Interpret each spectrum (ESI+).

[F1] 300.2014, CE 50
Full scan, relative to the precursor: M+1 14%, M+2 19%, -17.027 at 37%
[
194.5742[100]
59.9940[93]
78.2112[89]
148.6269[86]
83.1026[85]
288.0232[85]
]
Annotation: Ion formula C12H30NO7+; adduct and structure open. A better scan would help confirm this. Much of the strong signal is not assigned to this ion. Eluted at 2.7 min.

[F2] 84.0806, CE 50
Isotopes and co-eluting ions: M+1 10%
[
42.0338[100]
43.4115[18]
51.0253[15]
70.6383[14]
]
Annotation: Ion C5H10N+, likely [M+H]+ of C5H9N; structure open. A better scan would help confirm this. Eluted at 2.7 min.
Peak assignments: m/z 42.0338 C2H4N+ loss of C3H6
Chance of each structure for C5H9N [M+H]+: Pentanenitrile, CCCCC#N, p=13%; Isovaleronitrile, CC(C)CC#N, p=3%; other, p=84%

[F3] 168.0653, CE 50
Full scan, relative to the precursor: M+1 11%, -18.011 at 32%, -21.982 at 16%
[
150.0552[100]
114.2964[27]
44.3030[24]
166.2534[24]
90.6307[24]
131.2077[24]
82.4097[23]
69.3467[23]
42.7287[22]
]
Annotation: Ion formula C8H10NO3+; adduct and structure open. A better scan would help confirm this. Much of the strong signal is not assigned to this ion. Eluted at 2.7 min.

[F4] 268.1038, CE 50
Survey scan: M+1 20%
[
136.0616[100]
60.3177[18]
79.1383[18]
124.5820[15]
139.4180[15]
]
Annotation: Ion C10H14N5O4+, likely [M+H]+ of C10H13N5O4; structure open. A better scan would help confirm this. Eluted at 2.7 min.
Peak assignments: m/z 136.0616 C5H6N5+ loss of C5H8O4
Chance of each structure for C10H13N5O4 [M+H]+: 2-(hydroxymethyl)-5-(2-imino-1H-purin-9-yl)oxolane-3,4-diol, N=c1nc2c(c[nH]1)ncn2C1OC(CO)C(O)C1O, p=23%; 2-(6-aminopurin-9-yl)oxane-3,4,5-triol, Nc1ncnc2c1ncn2C1OCC(O)C(O)C1O, p=5%; Adenosine, Nc1ncnc2c1ncn2C1OC(CO)C(O)C1O, p=5%; other, p=67%

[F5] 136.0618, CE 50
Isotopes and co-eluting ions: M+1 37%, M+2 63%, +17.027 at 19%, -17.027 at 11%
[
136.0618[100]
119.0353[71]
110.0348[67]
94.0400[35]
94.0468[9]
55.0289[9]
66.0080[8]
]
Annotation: Losses from the precursor: NH3 to 119.0353. Small ions: 119.0353 C5H3N4+, 94.0400 C4H4N3+, 55.0289 C2H3N2+. No confident formula. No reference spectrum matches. Eluted at 2.7 min.

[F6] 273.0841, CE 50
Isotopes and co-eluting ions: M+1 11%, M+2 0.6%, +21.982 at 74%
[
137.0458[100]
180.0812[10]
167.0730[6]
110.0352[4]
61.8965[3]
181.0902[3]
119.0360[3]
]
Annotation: Ion formula probably C10H9N8O2+. Eluted at 2.7 min.
Peak assignments: m/z 110.0352 C4H4N3O+ loss of C6H5N5O; m/z 137.0458 C5H5N4O+ loss of C5H4N4O

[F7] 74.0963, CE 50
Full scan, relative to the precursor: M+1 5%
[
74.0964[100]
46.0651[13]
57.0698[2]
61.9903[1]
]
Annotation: Ion formula C4H12N+; adduct and structure open. Eluted at 2.7 min.
Peak assignments: m/z 46.0651 C2H8N+ loss of C2H4; m/z 57.0698 C4H9+ loss of NH3; m/z 74.0964 C4H12N+ precursor

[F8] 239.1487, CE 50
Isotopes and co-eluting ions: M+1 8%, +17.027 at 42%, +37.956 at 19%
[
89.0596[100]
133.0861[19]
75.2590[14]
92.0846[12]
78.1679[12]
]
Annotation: [M+H]+ of C10H22O6; best candidate, uncertain: pentaethylene glycol, OCCOCCOCCOCCOCCO. Eluted at 2.7 min.
Peak assignments: m/z 89.0596 C4H9O2+ loss of C6H14O4; m/z 133.0861 C6H13O3+ loss of C4H10O3
Chance of each structure for C10H22O6 [M+H]+: pentaethylene glycol, OCCOCCOCCOCCOCCO, p=52%; other, p=48%

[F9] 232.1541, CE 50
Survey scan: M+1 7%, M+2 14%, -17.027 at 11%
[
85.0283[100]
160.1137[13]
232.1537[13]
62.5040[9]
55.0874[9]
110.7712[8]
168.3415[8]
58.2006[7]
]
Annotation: Ion formula C11H22NO4+; adduct and structure open. A better scan would help confirm this. Eluted at 2.7 min.
Peak assignments: m/z 85.0283 C4H5O2+ loss of C7H17NO2; m/z 232.1537 C11H22NO4+ precursor

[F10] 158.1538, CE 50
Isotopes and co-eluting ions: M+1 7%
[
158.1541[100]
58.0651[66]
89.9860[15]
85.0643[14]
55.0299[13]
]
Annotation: [M+H]+ of C9H19NO; best candidate, uncertain: 2,2,6,6-Tetramethyl-4-piperidinol, CC1(C)CC(O)CC(C)(C)N1. Eluted at 2.7 min.
Peak assignments: m/z 58.0651 C3H8N+ loss of C6H12O; m/z 85.0643 C5H9O+ loss of C4H11N; m/z 158.1541 C9H20NO+ precursor
Chance of each structure for C9H19NO [M+H]+: 2,2,6,6-Tetramethyl-4-piperidinol, CC1(C)CC(O)CC(C)(C)N1, p=53%; other, p=47%

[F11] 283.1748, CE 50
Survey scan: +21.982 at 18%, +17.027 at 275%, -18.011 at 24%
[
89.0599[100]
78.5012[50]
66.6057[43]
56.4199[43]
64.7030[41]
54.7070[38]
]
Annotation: Ion formula C12H27O7+; adduct and structure open. A better scan would help confirm this. Much of the strong signal is not assigned to this ion. Eluted at 2.7 min.

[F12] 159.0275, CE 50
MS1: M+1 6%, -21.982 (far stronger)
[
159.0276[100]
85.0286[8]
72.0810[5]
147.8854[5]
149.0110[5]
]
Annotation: Ion formula probably C5H4N4NaO+. A better scan would help confirm this. Eluted at 2.7 min.

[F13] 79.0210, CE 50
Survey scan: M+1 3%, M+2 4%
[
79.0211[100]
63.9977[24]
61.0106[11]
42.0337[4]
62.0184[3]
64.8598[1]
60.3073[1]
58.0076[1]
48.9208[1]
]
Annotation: Likely Dimethyl sulfoxide, C[S+](C)[O-] (C2H6OS, [M+H]+). Eluted at 2.7 min.
Peak assignments: m/z 61.0106 C2H5S+ loss of H2O; m/z 79.0211 C2H7OS+ precursor
Chance of each structure for C2H6OS [M+H]+: Dimethyl sulfoxide, C[S+](C)[O-], p=89%; other, p=11%

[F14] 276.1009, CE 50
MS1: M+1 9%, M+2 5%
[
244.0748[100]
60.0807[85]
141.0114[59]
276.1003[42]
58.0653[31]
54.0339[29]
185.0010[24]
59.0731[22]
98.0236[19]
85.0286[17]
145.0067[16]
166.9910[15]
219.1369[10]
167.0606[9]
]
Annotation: Ion formula probably C10H18N3O4S+. A better scan would help confirm this. Eluted at 2.7 min.
Peak assignments: m/z 54.0339 C3H4N+; m/z 58.0653 C3H8N+; m/z 60.0807 C3H10N+; m/z 85.0286 C4H5O2+ loss of C6H13N3O2S; m/z 98.0236 C4H4NO2+ loss of C6H14N2O2S; m/z 141.0114 C5H5N2OS+ loss of C5H13NO3; m/z 145.0067 C4H5N2O2S+ loss of C6H13NO2; m/z 244.0748 C9H14N3O3S+ loss of CH4O; m/z 276.1003 C10H18N3O4S+ precursor

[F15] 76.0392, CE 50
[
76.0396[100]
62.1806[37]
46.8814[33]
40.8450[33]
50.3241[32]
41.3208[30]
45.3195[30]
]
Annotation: Ion formula probably C2H6NO2+. A better scan would help confirm this. Much of the strong signal is not assigned to this ion. Eluted at 2.7 min.

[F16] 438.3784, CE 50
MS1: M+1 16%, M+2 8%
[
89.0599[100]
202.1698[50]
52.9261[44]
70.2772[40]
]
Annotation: Ion formula probably C23H52NO6+. A better scan would help confirm this. Eluted at 2.7 min.

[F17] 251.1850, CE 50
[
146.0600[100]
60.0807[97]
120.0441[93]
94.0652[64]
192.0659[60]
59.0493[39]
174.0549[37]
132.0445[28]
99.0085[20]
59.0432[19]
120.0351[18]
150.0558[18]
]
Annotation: Ion formula C12H27O5+; adduct and structure open. A better scan would help confirm this. Much of the strong signal is not assigned to this ion. The spectrum may be mixed. Eluted at 2.7 min.

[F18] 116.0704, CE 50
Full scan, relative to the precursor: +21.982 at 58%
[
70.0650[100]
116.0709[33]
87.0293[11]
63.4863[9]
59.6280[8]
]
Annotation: Ion C5H10NO2+, likely [M+H]+ of C5H9NO2; structure open. A better scan would help confirm this. Eluted at 2.7 min.
Peak assignments: m/z 70.0650 C4H8N+ loss of CH2O2; m/z 116.0709 C5H10NO2+ precursor
Chance of each structure for C5H9NO2 [M+H]+: Proline, O=C(O)C1CCCN1, p=33%; other, p=67%

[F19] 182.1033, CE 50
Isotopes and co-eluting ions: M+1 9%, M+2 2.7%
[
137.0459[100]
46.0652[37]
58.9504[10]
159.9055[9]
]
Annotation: Ion C7H12N5O+, likely [M+H]+ of C7H11N5O; structure open. Eluted at 2.7 min.
Peak assignments: m/z 46.0652 C2H8N+ loss of C5H4N4O; m/z 137.0459 C5H5N4O+ loss of C2H7N

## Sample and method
Species: Homo sapiens (uninfected)
Acquired on: Thermo Orbitrap Exploris 240
Sample metadata: health: uninfected; treatment: vehicle (DMSO); time: 8 h; material: red blood cells; chromatography: HILIC; Atlantis Premier BEH Z-HILIC (100 x 2.1mm, 1.7um)
Project: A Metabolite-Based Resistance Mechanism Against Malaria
